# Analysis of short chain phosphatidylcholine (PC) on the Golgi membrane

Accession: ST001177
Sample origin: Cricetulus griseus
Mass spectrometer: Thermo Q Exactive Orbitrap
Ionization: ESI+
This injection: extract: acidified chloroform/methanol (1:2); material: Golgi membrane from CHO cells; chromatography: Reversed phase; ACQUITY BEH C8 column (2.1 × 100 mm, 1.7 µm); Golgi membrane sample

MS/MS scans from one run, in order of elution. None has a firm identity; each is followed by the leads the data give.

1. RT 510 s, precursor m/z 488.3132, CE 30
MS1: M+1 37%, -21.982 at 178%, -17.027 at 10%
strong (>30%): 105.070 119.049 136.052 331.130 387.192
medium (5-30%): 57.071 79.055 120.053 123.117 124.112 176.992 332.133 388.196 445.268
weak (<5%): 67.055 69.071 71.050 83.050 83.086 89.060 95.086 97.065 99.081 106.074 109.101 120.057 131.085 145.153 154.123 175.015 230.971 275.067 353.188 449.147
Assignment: Small ions: 124.112 C8H14N+, 105.070 C8H9+, 79.055 C6H7+.

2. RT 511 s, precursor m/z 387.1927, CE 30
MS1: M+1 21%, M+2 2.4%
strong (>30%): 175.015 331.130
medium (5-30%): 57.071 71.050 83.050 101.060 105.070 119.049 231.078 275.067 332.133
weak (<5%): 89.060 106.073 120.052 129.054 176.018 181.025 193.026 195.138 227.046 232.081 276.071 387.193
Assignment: Small ions: 105.070 C8H9+, 101.060 C5H9O2+, 83.050 C5H7O+, 71.050 C4H7O+.

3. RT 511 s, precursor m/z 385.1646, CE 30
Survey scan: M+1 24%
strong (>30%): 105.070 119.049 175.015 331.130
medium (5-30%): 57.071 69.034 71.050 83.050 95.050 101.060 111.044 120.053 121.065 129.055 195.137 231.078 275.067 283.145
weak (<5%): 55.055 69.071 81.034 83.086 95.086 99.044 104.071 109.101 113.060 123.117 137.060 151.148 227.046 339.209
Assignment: C22H25O6+; most likely C22H24O6 as [M+H]+. No structure assigned.

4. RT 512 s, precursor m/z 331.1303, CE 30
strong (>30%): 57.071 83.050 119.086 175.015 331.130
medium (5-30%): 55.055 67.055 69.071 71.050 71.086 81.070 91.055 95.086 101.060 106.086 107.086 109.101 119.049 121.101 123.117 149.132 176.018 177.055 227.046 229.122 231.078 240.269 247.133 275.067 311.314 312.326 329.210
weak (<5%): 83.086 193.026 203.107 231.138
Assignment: Best ion formula, uncertain: C12H24N2NaO5S+. The call may need more than this one scan. The spectrum may be mixed.
Assigned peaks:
55.055 = C4H7+
57.071 = C4H9+
67.055 = C5H7+
69.071 = C5H9+
71.050 = C4H7O+
71.086 = C5H11+
81.070 = C6H9+
83.050 = C5H7O+
83.086 = C6H11+
91.055 = C7H7+
95.086 = C7H11+
101.060 = C5H9O2+
106.086 = C4H12NO2+
107.086 = C8H11+
109.101 = C8H13+
119.049 = C8H7O+
119.086 = C9H11+
121.101 = C9H13+
149.132 = C11H17+
177.055 = C10H9O3+
193.026 = C3H10N2NaO4S+
227.046 = C7H12N2NaO3S+
231.078 = C7H16N2NaO3S+
275.067 = C8H16N2NaO5S+
331.130 = C12H24N2NaO5S+ (precursor)

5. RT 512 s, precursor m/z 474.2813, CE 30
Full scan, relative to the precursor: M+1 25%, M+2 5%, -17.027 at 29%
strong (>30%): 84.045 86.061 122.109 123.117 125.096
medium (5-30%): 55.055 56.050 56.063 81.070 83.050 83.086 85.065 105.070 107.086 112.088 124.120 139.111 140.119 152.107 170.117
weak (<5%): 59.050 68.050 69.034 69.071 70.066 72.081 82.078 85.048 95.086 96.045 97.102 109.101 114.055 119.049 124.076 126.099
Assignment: Ranked ion formulas (unconfirmed): C22H40N3O8+ 0.24. Small ions: 125.096 C8H13O+, 107.086 C8H11+, 105.070 C8H9+, 86.061 C4H8NO+, 85.065 C5H9O+, 84.045 C4H6NO+, 83.086 C6H11+, 83.050 C5H7O+, 81.070 C6H9+.

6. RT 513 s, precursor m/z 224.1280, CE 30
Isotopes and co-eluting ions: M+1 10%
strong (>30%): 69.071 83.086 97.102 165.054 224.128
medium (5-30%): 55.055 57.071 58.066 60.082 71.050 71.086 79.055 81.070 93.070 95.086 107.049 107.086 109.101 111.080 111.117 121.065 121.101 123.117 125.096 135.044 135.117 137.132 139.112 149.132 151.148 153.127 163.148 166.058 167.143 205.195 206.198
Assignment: Best ion formula, uncertain: C12H18NO3+.
Assigned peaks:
55.055 = C4H7+
57.071 = C4H9+
58.066 = C3H8N+
60.082 = C3H10N+
69.071 = C5H9+
71.050 = C4H7O+
71.086 = C5H11+
79.055 = C6H7+
81.070 = C6H9+
83.086 = C6H11+
93.070 = C7H9+
95.086 = C7H11+
97.102 = C7H13+
107.049 = C7H7O+
107.086 = C8H11+
109.101 = C8H13+
111.080 = C7H11O+
111.117 = C8H15+
121.065 = C8H9O+
121.101 = C9H13+
125.096 = C8H13O+
135.044 = C8H7O2+
135.117 = C10H15+
137.132 = C10H17+
139.112 = C9H15O+
149.132 = C11H17+
153.127 = C10H17O+
165.054 = C9H9O3+
224.128 = C12H18NO3+ (precursor)

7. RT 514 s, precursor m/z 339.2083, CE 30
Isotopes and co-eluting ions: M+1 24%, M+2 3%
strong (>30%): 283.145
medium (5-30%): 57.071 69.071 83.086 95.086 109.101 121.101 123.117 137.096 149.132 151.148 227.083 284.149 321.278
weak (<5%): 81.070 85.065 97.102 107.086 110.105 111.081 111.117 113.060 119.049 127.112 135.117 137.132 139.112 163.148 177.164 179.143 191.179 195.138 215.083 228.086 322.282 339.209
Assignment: Best ion formula, uncertain: C21H27N2O2+.
Assigned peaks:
57.071 = C4H9+
69.071 = C5H9+
83.086 = C6H11+
95.086 = C7H11+
97.102 = C7H13+
109.101 = C8H13+
111.081 = C7H11O+
111.117 = C8H15+
121.101 = C9H13+
137.096 = C9H13O+
149.132 = C11H17+
151.148 = C11H19+
191.179 = C14H23+
195.138 = C12H19O2+
227.083 = C13H11N2O2+
283.145 = C17H19N2O2+
339.209 = C21H27N2O2+ (precursor)

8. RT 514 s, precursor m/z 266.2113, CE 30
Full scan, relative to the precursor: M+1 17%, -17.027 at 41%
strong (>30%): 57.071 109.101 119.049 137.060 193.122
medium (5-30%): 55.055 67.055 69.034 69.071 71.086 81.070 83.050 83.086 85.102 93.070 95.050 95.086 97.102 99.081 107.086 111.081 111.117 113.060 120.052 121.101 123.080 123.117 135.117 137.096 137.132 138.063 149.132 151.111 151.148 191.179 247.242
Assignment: Best ion formula, uncertain: C16H28NO2+.
Assigned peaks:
55.055 = C4H7+
57.071 = C4H9+
67.055 = C5H7+
69.034 = C4H5O+
69.071 = C5H9+
71.086 = C5H11+
81.070 = C6H9+
83.050 = C5H7O+
83.086 = C6H11+
85.102 = C6H13+
93.070 = C7H9+
95.050 = C6H7O+
95.086 = C7H11+
97.102 = C7H13+
99.081 = C6H11O+
107.086 = C8H11+
109.101 = C8H13+
111.081 = C7H11O+
111.117 = C8H15+
113.060 = C6H9O2+
119.049 = C8H7O+
121.101 = C9H13+
123.080 = C8H11O+
135.117 = C10H15+
137.060 = C8H9O2+
137.096 = C9H13O+
137.132 = C10H17+
149.132 = C11H17+
151.111 = C10H15O+
151.148 = C11H19+
191.179 = C14H23+
193.122 = C12H17O2+

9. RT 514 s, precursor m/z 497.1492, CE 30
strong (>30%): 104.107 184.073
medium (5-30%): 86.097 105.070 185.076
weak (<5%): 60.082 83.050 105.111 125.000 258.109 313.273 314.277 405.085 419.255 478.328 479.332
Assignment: Ranked ion formulas (unconfirmed): C18H26N4NaO11+ 0.08. Small ions: 105.070 C8H9+, 104.107 C5H14NO+, 86.097 C5H12N+. The spectrum may be mixed.

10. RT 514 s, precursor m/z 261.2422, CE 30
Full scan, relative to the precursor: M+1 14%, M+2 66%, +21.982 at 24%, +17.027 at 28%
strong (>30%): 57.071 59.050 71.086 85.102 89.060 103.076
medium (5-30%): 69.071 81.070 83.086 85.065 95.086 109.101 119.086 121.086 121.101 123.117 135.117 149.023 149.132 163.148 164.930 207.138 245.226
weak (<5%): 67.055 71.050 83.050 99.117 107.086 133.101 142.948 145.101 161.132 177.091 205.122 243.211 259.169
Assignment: Best ion formula, uncertain: C15H33O3+. The call may need more than this one scan.
Assigned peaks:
57.071 = C4H9+
59.050 = C3H7O+
69.071 = C5H9+
71.086 = C5H11+
81.070 = C6H9+
83.086 = C6H11+
85.065 = C5H9O+
85.102 = C6H13+
95.086 = C7H11+
103.076 = C5H11O2+
109.101 = C8H13+
121.086 = C5H13O3+
121.101 = C9H13+
135.117 = C10H15+
163.148 = C12H19+
Possible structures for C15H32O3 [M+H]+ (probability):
0.32 1-[2-(2-methoxyethoxy)ethoxy]decane, CCCCCCCCCCOCCOCCOC
0.68 something else

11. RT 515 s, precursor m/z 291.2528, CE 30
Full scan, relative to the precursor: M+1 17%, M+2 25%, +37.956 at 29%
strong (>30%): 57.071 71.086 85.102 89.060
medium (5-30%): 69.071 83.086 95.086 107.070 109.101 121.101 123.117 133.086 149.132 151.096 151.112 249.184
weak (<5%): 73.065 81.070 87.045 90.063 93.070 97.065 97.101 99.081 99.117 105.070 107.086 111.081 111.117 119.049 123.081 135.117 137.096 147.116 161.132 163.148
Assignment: [M+H]+ of C16H34O4; a weak lead is 2-[2-(2-decoxyethoxy)ethoxy]ethanol, CCCCCCCCCCOCCOCCOCCO or something close to it. Likely class: Organooxygen compounds.
Assigned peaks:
57.071 = C4H9+
69.071 = C5H9+
71.086 = C5H11+
81.070 = C6H9+
83.086 = C6H11+
85.102 = C6H13+
87.045 = C4H7O2+
95.086 = C7H11+
97.101 = C7H13+
107.070 = C4H11O3+
109.101 = C8H13+
121.101 = C9H13+
137.096 = C9H13O+
149.132 = C11H17+
151.096 = C6H15O4+
151.112 = C10H15O+
Possible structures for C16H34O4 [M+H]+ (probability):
0.32 2-[2-(2-decoxyethoxy)ethoxy]ethanol, CCCCCCCCCCOCCOCCOCCO
0.04 2-[2-(2-decan-2-yloxyethoxy)ethoxy]ethanol, CCCCCCCCC(C)OCCOCCOCCO
0.64 something else

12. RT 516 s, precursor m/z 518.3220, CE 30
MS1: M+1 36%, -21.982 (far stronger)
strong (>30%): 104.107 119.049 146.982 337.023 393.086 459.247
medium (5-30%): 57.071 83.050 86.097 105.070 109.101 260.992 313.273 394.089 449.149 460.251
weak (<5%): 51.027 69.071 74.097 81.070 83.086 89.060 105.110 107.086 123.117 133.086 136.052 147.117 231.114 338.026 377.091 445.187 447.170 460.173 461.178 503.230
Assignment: Likely the lipid LPC 16:0 (C24H50NO7P, [M+Na]+).
Assigned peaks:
57.071 = C4H9+
74.097 = C4H12N+
83.050 = C5H7O+
86.097 = C5H12N+
104.107 = C5H14NO+
105.070 = C8H9+
109.101 = C8H13+
119.049 = C8H7O+
146.982 = C2H5NaO4P+
313.273 = C19H37O3+
459.247 = C21H41NaO7P+

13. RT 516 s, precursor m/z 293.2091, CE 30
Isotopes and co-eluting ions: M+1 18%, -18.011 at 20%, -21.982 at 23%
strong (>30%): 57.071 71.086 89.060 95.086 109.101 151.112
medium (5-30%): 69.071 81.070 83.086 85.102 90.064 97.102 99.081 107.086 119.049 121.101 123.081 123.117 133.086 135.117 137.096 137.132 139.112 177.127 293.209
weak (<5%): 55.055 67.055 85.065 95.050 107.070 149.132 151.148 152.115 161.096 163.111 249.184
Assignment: Best ion formula, uncertain: C18H29O3+.
Assigned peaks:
55.055 = C4H7+
57.071 = C4H9+
69.071 = C5H9+
71.086 = C5H11+
81.070 = C6H9+
83.086 = C6H11+
85.102 = C6H13+
95.050 = C6H7O+
95.086 = C7H11+
97.102 = C7H13+
99.081 = C6H11O+
107.070 = C4H11O3+
107.086 = C8H11+
109.101 = C8H13+
119.049 = C8H7O+
121.101 = C9H13+
123.081 = C8H11O+
135.117 = C10H15+
137.096 = C9H13O+
137.132 = C10H17+
139.112 = C9H15O+
149.132 = C11H17+
151.112 = C10H15O+
151.148 = C11H19+
161.096 = C11H13O+
163.111 = C11H15O+
177.127 = C12H17O+
293.209 = C18H29O3+ (precursor)

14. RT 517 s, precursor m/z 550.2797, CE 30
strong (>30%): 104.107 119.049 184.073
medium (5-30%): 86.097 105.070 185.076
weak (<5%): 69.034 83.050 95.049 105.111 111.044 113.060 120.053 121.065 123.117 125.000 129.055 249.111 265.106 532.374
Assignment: Small ions: 105.070 C8H9+, 104.107 C5H14NO+, 86.097 C5H12N+. The spectrum may be mixed.

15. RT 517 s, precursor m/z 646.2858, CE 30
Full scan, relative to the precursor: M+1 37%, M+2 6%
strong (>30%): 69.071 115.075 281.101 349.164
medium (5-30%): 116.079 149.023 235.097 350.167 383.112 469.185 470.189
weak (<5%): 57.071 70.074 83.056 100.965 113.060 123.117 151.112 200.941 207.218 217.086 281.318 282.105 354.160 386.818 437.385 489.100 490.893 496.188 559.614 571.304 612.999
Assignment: Best ion formula, uncertain: C33H44NO12+.
Assigned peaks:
69.071 = C5H9+
115.075 = C6H11O2+
149.023 = C8H5O3+
217.086 = C13H13O3+
235.097 = C13H15O4+
383.112 = C21H19O7+
469.185 = C26H29O8+

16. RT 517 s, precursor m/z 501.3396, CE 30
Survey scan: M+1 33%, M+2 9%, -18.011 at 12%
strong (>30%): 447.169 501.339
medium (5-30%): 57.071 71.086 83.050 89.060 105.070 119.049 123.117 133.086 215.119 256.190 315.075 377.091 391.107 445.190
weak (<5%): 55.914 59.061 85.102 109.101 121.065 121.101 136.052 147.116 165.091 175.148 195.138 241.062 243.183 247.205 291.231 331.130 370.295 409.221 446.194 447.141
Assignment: Small ions: 133.086 C6H13O3+, 105.070 C8H9+, 89.060 C4H9O2+, 83.050 C5H7O+, 71.086 C5H11+.
